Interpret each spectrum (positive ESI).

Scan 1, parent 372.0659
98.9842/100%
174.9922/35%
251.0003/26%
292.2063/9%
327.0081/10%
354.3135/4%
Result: Best ion formula, uncertain: C11H26Cl3NO4P+. Observed at 9.4 min.
Peak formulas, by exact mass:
  m/z 327.0081 C9H19Cl3O4P+

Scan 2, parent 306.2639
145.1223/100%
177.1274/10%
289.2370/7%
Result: Best ion formula, uncertain: C16H36NO4+. A better scan would help confirm this. Observed at 9.5 min.
Peak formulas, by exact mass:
  m/z 145.1223 C8H17O2+
  m/z 289.2370 C16H33O4+

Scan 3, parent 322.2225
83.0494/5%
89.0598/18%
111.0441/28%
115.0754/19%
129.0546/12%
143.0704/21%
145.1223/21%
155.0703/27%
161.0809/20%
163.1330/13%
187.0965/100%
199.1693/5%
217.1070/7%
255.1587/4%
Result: Ion formula C15H32NO6+; adduct and structure open. Observed at 9.5 min.
Peak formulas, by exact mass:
  m/z 83.0494 C5H7O+
  m/z 89.0598 C4H9O2+
  m/z 111.0441 C6H7O2+
  m/z 115.0754 C6H11O2+
  m/z 129.0546 C6H9O3+
  m/z 143.0704 C7H11O3+
  m/z 145.1223 C8H17O2+
  m/z 155.0703 C8H11O3+
  m/z 161.0809 C7H13O4+
  m/z 163.1330 C8H19O3+
  m/z 199.1693 C12H23O2+
  m/z 255.1587 C14H23O4+

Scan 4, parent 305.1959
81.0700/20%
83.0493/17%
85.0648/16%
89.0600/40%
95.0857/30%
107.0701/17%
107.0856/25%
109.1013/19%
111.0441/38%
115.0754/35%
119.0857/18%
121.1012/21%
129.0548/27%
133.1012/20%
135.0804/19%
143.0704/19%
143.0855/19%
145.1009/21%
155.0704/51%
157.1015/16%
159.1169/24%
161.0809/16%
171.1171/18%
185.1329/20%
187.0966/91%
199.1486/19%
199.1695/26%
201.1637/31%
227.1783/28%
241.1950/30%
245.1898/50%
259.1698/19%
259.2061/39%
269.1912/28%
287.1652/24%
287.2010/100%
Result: Ion C15H29O6+, likely [M+H]+ of C15H28O6; structure open. Class: Fatty Acyls. Observed at 9.5 min.
Peak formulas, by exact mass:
  m/z 81.0700 C6H9+
  m/z 83.0493 C5H7O+
  m/z 85.0648 C5H9O+
  m/z 89.0600 C4H9O2+
  m/z 95.0857 C7H11+
  m/z 107.0701 C4H11O3+
  m/z 107.0856 C8H11+
  m/z 109.1013 C8H13+
  m/z 111.0441 C6H7O2+
  m/z 115.0754 C6H11O2+
  m/z 119.0857 C9H11+
  m/z 121.1012 C9H13+
  m/z 129.0548 C6H9O3+
  m/z 133.1012 C10H13+
  m/z 135.0804 C9H11O+
  m/z 143.0704 C7H11O3+
  m/z 143.0855 C11H11+
  m/z 145.1009 C11H13+
  m/z 155.0704 C8H11O3+
  m/z 157.1015 C12H13+
  m/z 159.1169 C12H15+
  m/z 161.0809 C7H13O4+
  m/z 171.1171 C13H15+
  m/z 185.1329 C14H17+
  m/z 187.0966 C9H15O4+
  m/z 199.1695 C12H23O2+

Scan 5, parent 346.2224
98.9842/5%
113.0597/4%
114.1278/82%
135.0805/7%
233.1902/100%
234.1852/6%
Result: Ion formula C17H32NO6+; adduct and structure open. A better scan would help confirm this. Observed at 9.5 min.
Peak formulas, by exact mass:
  m/z 113.0597 C6H9O2+
  m/z 135.0805 C9H11O+
  m/z 233.1902 C16H25O+
  m/z 234.1852 C15H24NO+

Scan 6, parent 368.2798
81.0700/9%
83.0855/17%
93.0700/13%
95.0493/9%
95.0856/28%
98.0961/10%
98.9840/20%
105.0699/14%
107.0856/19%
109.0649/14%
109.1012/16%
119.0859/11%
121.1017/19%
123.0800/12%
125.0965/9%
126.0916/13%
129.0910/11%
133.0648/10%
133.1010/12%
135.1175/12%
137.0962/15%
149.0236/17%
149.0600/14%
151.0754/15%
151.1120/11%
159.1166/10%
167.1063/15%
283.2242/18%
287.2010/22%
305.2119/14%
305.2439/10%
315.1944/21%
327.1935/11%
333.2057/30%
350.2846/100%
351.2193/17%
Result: Ion C21H38NO4+, likely [M+NH4]+ of C21H34O4; structure open. Observed at 9.5 min.
Peak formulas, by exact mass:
  m/z 81.0700 C6H9+
  m/z 83.0855 C6H11+
  m/z 93.0700 C7H9+
  m/z 95.0493 C6H7O+
  m/z 95.0856 C7H11+
  m/z 105.0699 C8H9+
  m/z 107.0856 C8H11+
  m/z 109.0649 C7H9O+
  m/z 109.1012 C8H13+
  m/z 119.0859 C9H11+
  m/z 121.1017 C9H13+
  m/z 123.0800 C8H11O+
  m/z 125.0965 C8H13O+
  m/z 129.0910 C7H13O2+
  m/z 133.0648 C9H9O+
  m/z 133.1010 C10H13+
  m/z 135.1175 C10H15+
  m/z 137.0962 C9H13O+
  m/z 149.0236 C8H5O3+
  m/z 149.0600 C9H9O2+
  m/z 151.0754 C9H11O2+
  m/z 151.1120 C10H15O+
  m/z 159.1166 C12H15+
  m/z 167.1063 C10H15O2+
  m/z 287.2010 C19H27O2+
  m/z 305.2119 C19H29O3+

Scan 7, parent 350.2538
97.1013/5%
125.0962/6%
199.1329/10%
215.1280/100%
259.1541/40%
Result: Ion formula C17H36NO6+; adduct and structure open. Much of the strong signal is not assigned to this ion. Observed at 9.5 min.

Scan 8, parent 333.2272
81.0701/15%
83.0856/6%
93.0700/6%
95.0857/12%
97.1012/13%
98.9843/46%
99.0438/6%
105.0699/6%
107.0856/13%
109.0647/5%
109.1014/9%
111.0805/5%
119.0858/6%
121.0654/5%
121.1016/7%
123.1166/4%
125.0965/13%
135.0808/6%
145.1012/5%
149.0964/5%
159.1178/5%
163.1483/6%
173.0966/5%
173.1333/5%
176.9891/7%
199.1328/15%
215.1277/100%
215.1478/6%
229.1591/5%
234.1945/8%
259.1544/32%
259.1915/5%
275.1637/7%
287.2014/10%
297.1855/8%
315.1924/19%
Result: Ion C17H33O6+, likely [M+H]+ of C17H32O6; structure open. Observed at 9.5 min.
Peak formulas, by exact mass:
  m/z 81.0701 C6H9+
  m/z 83.0856 C6H11+
  m/z 93.0700 C7H9+
  m/z 95.0857 C7H11+
  m/z 97.1012 C7H13+
  m/z 99.0438 C5H7O2+
  m/z 105.0699 C8H9+
  m/z 107.0856 C8H11+
  m/z 109.0647 C7H9O+
  m/z 109.1014 C8H13+
  m/z 111.0805 C7H11O+
  m/z 119.0858 C9H11+
  m/z 121.0654 C8H9O+
  m/z 121.1016 C9H13+
  m/z 123.1166 C9H15+
  m/z 125.0965 C8H13O+
  m/z 135.0808 C9H11O+
  m/z 145.1012 C11H13+
  m/z 149.0964 C10H13O+
  m/z 159.1178 C12H15+
  m/z 163.1483 C12H19+
  m/z 173.0966 C12H13O+
  m/z 173.1333 C13H17+
  m/z 199.1328 C11H19O3+
  m/z 215.1277 C11H19O4+
  m/z 229.1591 C16H21O+
  m/z 259.1544 C13H23O5+
  m/z 259.1915 C14H27O4+

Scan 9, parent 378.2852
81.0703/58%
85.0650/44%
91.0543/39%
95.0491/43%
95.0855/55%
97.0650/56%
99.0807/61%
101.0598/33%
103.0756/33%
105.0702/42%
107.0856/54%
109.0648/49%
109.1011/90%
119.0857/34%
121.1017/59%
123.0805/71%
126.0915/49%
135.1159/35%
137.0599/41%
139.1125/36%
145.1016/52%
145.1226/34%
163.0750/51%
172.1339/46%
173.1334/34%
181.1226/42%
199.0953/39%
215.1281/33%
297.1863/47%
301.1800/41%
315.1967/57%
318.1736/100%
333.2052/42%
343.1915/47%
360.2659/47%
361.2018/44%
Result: Best ion formula, uncertain: C19H40NO6+. Another ion of the same compound would help confirm this. Observed at 9.5 min.
Peak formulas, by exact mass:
  m/z 81.0703 C6H9+
  m/z 85.0650 C5H9O+
  m/z 91.0543 C7H7+
  m/z 95.0491 C6H7O+
  m/z 95.0855 C7H11+
  m/z 97.0650 C6H9O+
  m/z 99.0807 C6H11O+
  m/z 101.0598 C5H9O2+
  m/z 103.0756 C5H11O2+
  m/z 105.0702 C8H9+
  m/z 107.0856 C8H11+
  m/z 109.0648 C7H9O+
  m/z 109.1011 C8H13+
  m/z 119.0857 C9H11+
  m/z 121.1017 C9H13+
  m/z 123.0805 C8H11O+
  m/z 126.0915 C7H12NO+
  m/z 137.0599 C8H9O2+
  m/z 139.1125 C9H15O+
  m/z 145.1016 C11H13+
  m/z 145.1226 C8H17O2+
  m/z 163.0750 C10H11O2+
  m/z 172.1339 C9H18NO2+
  m/z 173.1334 C13H17+
  m/z 181.1226 C11H17O2+

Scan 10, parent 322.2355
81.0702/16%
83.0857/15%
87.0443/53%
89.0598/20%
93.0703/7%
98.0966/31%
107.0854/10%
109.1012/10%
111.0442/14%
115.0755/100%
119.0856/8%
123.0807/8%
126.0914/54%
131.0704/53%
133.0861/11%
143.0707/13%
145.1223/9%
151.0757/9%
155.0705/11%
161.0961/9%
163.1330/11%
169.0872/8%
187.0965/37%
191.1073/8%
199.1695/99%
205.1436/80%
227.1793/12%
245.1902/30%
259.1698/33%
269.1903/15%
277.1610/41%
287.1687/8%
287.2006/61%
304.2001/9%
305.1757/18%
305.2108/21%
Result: Best ion formula, uncertain: C17H33NNaO3+. Another ion of the same compound would help confirm this. Observed at 9.6 min.
Peak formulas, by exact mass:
  m/z 81.0702 C6H9+
  m/z 83.0857 C6H11+
  m/z 87.0443 C4H7O2+
  m/z 93.0703 C7H9+
  m/z 98.0966 C6H12N+
  m/z 107.0854 C8H11+
  m/z 109.1012 C8H13+
  m/z 111.0442 C6H7O2+
  m/z 115.0755 C6H11O2+
  m/z 119.0856 C9H11+
  m/z 123.0807 C8H11O+
  m/z 126.0914 C7H12NO+
  m/z 131.0704 C6H11O3+
  m/z 143.0707 C7H11O3+
  m/z 145.1223 C8H17O2+
  m/z 151.0757 C9H11O2+
  m/z 155.0705 C8H11O3+
  m/z 161.0961 C11H13O+
  m/z 163.1330 C8H19O3+
  m/z 199.1695 C12H23O2+
  m/z 227.1793 C17H23+
  m/z 245.1902 C17H25O+

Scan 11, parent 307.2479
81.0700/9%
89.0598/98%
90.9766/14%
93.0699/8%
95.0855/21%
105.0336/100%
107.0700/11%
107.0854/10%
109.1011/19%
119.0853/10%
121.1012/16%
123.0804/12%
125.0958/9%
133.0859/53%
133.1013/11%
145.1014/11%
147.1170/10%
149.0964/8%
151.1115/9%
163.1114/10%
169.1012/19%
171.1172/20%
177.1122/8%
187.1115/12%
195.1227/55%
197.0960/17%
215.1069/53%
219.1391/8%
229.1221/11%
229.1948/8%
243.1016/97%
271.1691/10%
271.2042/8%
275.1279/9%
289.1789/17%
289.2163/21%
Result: Ion C16H35O5+, likely [M+H]+ of C16H34O5; structure open. Observed at 9.6 min.

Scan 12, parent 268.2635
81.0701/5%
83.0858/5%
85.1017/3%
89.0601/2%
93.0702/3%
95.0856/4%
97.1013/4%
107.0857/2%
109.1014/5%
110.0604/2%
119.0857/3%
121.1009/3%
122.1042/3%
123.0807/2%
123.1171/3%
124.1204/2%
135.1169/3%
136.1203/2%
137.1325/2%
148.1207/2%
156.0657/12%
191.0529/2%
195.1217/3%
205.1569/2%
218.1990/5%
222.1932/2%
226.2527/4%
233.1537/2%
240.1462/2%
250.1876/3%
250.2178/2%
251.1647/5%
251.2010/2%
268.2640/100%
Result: Best ion formula, uncertain: C17H34NO+. A better scan would help confirm this. Observed at 9.6 min.

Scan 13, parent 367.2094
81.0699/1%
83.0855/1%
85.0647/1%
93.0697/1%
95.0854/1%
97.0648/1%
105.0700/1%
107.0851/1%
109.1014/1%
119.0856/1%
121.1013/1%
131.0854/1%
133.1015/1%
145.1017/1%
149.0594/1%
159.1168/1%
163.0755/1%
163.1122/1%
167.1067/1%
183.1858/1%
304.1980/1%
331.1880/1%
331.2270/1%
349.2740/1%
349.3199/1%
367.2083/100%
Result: Ion C18H32NaO6+, likely [M+Na]+ of C18H32O6; structure open. Another ion of the same compound would help confirm this. Observed at 9.7 min.
Peak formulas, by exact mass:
  m/z 81.0699 C6H9+
  m/z 83.0855 C6H11+
  m/z 85.0647 C5H9O+
  m/z 93.0697 C7H9+
  m/z 95.0854 C7H11+
  m/z 97.0648 C6H9O+
  m/z 105.0700 C8H9+
  m/z 107.0851 C8H11+
  m/z 109.1014 C8H13+
  m/z 119.0856 C9H11+
  m/z 121.1013 C9H13+
  m/z 131.0854 C10H11+
  m/z 133.1015 C10H13+
  m/z 145.1017 C11H13+
  m/z 149.0594 C9H9O2+
  m/z 159.1168 C12H15+
  m/z 163.0755 C10H11O2+
  m/z 163.1122 C11H15O+
  m/z 167.1067 C10H15O2+
  m/z 367.2083 C18H32NaO6+ (precursor)

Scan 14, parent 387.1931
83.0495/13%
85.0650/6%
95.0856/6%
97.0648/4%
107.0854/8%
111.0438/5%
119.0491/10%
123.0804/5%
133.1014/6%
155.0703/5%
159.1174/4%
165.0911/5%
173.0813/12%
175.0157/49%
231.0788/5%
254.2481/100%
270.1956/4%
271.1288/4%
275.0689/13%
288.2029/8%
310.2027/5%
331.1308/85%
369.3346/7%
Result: Best ion formula, uncertain: C21H27N2O5+. Observed at 9.7 min.

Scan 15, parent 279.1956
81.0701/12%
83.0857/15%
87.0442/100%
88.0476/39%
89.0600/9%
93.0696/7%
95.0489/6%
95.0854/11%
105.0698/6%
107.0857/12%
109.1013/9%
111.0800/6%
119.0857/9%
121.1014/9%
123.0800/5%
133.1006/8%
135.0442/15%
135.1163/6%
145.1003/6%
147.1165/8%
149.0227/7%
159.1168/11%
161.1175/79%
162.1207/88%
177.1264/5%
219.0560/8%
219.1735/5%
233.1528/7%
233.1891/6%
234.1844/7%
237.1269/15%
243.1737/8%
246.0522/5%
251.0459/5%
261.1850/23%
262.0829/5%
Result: Ion C17H27O3+, likely [M+H]+ of C17H26O3; structure open. Observed at 9.7 min.
Peak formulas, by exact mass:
  m/z 81.0701 C6H9+
  m/z 83.0857 C6H11+
  m/z 87.0442 C4H7O2+
  m/z 93.0696 C7H9+
  m/z 95.0489 C6H7O+
  m/z 95.0854 C7H11+
  m/z 105.0698 C8H9+
  m/z 107.0857 C8H11+
  m/z 109.1013 C8H13+
  m/z 111.0800 C7H11O+
  m/z 119.0857 C9H11+
  m/z 121.1014 C9H13+
  m/z 123.0800 C8H11O+
  m/z 133.1006 C10H13+
  m/z 135.0442 C8H7O2+
  m/z 135.1163 C10H15+
  m/z 145.1003 C11H13+
  m/z 147.1165 C11H15+
  m/z 159.1168 C12H15+
  m/z 161.1175 C8H17O3+
  m/z 233.1528 C15H21O2+
  m/z 243.1737 C17H23O+
  m/z 261.1850 C17H25O2+

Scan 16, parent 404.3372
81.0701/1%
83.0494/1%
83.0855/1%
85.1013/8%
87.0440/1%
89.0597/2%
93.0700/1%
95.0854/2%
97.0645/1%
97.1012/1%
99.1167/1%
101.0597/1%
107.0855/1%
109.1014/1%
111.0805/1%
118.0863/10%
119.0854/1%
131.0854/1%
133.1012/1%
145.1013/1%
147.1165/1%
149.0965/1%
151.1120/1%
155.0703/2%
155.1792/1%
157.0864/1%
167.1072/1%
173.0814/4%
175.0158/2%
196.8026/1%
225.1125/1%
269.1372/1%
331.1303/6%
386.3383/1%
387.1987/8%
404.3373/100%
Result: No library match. No confident formula. Low-mass fragments fit 173.0814 C8H13O4+, 167.1072 C10H15O2+, 157.0864 C8H13O3+, 155.1792 C11H23+, 155.0703 C8H11O3+, 151.1120 C10H15O+, 149.0965 C10H13O+, 147.1165 C11H15+, 145.1013 C11H13+, 133.1012 C10H13+, 131.0854 C10H11+, 119.0854 C9H11+, 118.0863 C5H12NO2+, 111.0805 C7H11O+, 109.1014 C8H13+, 107.0855 C8H11+, 101.0597 C5H9O2+, 99.1167 C7H15+, 97.1012 C7H13+, 97.0645 C6H9O+, 95.0854 C7H11+, 93.0700 C7H9+, 89.0597 C4H9O2+, 87.0440 C4H7O2+, 85.1013 C6H13+, 83.0855 C6H11+, 83.0494 C5H7O+, 81.0701 C6H9+. Observed at 9.7 min.

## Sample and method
Acquired on: Q Exactive
Sample metadata: run type: blank
Dataset: Moorea2021 Diel PearlJam Recharge
Repository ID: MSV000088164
